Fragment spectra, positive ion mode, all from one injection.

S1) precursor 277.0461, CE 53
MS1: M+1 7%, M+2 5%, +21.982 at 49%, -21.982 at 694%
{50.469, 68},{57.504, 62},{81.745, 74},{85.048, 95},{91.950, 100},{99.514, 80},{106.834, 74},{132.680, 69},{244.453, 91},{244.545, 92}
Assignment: Tentative composition C7H14N2NaO6S+. This ion alone may not settle the call. Much of the strong signal is not assigned to this ion. Eluted at 13.3 min.

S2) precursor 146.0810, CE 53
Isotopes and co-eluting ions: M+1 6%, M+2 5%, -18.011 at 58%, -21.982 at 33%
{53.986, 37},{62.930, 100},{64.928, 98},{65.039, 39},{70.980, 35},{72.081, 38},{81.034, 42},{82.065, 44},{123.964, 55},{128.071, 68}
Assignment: Tentative composition C6H12NO3+. Much of the strong signal is not assigned to this ion. Eluted at 13.3 min.

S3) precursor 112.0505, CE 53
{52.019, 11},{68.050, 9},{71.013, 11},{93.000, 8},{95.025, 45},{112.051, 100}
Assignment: [M+H]+ of C4H5N3O; a weak lead is Cytosine, N=c1ccnc(O)[nH]1 or something close to it. (p = 0.52). Eluted at 13.3 min.
Fragment ions: m/z 112.051 C4H6N3O+ (precursor) | m/z 95.025 C4H3N2O+ loss of NH3 | m/z 52.019 C3H2N+ loss of CH4N2O
Candidates for C4H5N3O [M+H]+, with the chance of each: 0.48 Cytosine, N=c1ccnc(O)[nH]1 | 0.03 1H-pyrazole-3-carboxamide, NC(=O)c1cc[nH]n1 | 0.49 something else

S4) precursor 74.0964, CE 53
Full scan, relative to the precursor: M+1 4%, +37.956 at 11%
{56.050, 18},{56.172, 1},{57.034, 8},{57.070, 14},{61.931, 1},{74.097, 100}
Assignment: Composition C4H12N+; not identified further. Eluted at 13.4 min.

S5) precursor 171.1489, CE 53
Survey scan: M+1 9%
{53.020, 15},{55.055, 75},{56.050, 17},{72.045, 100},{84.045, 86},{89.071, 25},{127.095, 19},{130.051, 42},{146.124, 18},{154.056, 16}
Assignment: [M+H]+ of C9H18N2O; best candidate, uncertain: 3-Cyclohexyl-1,1-dimethylurea, CN(C)C(=O)NC1CCCCC1. (p = 0.50). Eluted at 13.4 min.
Fragment ions: m/z 89.071 C3H9N2O+ loss of C6H10 | m/z 84.045 C4H6NO+ loss of C5H13N | m/z 72.045 C3H6NO+ loss of C6H13N | m/z 56.050 C3H6N+ loss of C6H13NO | m/z 55.055 C4H7+ loss of C5H12N2O
Candidates for C9H18N2O [M+H]+, with the chance of each: 0.50 3-Cyclohexyl-1,1-dimethylurea, CN(C)C(=O)NC1CCCCC1 | 0.50 something else

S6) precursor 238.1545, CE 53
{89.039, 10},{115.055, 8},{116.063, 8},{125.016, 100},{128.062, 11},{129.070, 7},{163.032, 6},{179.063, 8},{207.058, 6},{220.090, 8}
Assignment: Tentative composition C12H20N3O2+. The call may need more than this one scan. Much of the strong signal is not assigned to this ion. The spectrum may be mixed. Eluted at 13.4 min.

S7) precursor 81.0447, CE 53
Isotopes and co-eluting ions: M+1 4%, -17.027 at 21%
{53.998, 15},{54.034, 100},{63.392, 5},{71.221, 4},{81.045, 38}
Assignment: Ion C4H5N2+, likely [M+H]+ of C4H4N2; structure open. (p = 0.88). Eluted at 13.4 min.
Fragment ions: m/z 81.045 C4H5N2+ (precursor) | m/z 54.034 C3H4N+ loss of HCN
Candidates for C4H4N2 [M+H]+, with the chance of each: 0.29 Pyrimidine, c1cncnc1 | 0.07 Pyridazine, c1ccnnc1 | 0.07 Pyrazine, c1cnccn1 | 0.57 something else

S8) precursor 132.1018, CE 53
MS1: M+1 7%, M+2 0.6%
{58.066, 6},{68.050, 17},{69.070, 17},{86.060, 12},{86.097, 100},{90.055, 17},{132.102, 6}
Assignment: [M+H]+ of C6H13NO2; a weak lead is Leucine, CC(C)CC(N)C(=O)O or something close to it. (p = 0.54). Eluted at 13.4 min.
Fragment ions: m/z 132.102 C6H14NO2+ (precursor) | m/z 90.055 C3H8NO2+ loss of C3H6 | m/z 86.097 C5H12N+ loss of CH2O2 | m/z 86.060 C4H8NO+ loss of C2H6O | m/z 69.070 C5H9+ loss of CH5NO2 | m/z 68.050 C4H6N+ loss of C2H8O2 | m/z 58.066 C3H8N+ loss of C3H6O2
Candidates for C6H13NO2 [M+H]+, with the chance of each: 0.54 Leucine, CC(C)CC(N)C(=O)O | 0.06 Isoleucine, CCC(C)C(N)C(=O)O | 0.40 something else

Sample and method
Sample origin: Rattus norvegicus
Instrument: Thermo Q Exactive Orbitrap
Preparation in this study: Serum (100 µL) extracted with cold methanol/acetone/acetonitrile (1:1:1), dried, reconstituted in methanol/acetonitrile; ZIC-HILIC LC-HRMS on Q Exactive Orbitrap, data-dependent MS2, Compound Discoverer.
This injection: time: 3 weeks treatment; material: serum; health: control (group housed); treatment: vehicle (saline); chromatography: HILIC; SeQuant ZIC-HILIC (150 x 2.1mm,5um)
Dataset: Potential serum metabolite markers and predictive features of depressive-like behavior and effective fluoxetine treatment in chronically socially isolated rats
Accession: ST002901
